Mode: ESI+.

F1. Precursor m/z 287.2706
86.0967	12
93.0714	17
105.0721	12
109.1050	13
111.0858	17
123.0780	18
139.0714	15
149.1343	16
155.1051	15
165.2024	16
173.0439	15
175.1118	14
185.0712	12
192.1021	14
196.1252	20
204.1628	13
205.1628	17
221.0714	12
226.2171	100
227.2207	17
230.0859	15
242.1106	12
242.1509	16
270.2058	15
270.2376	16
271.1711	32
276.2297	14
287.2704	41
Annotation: Ion formula probably C16H35N2O2+. This scan alone may not settle the call. Some main peaks are unassigned, so the spectrum may be mixed. RT = 4.5 min

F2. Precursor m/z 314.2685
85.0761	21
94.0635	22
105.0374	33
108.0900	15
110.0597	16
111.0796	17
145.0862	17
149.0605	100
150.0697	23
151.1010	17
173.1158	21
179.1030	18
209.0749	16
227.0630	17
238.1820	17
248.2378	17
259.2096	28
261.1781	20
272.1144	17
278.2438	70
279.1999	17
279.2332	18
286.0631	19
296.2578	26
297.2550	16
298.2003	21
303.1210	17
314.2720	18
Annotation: Ion formula probably C18H36NO3+. Some main peaks are unassigned, so the spectrum may be mixed. RT = 4.5 min

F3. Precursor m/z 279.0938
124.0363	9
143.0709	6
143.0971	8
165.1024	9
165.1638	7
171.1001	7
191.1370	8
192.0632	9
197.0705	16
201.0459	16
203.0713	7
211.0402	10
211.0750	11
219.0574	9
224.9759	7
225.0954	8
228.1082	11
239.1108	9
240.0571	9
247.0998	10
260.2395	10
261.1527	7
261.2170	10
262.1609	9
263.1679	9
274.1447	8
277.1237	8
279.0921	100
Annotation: Ion formula probably C18H16OP+. This scan alone may not settle the call. RT = 4.5 min

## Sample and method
Organism or sample type: Homo sapiens
Acquired on: maXis
Sample: time: Week 11; method: reverse phase C18, positive ESI, Maxis Impact II; material: skin swab, upper back; clinical group: healthy
Project: Lululemon clothes study
Keywords: clothes, beauty
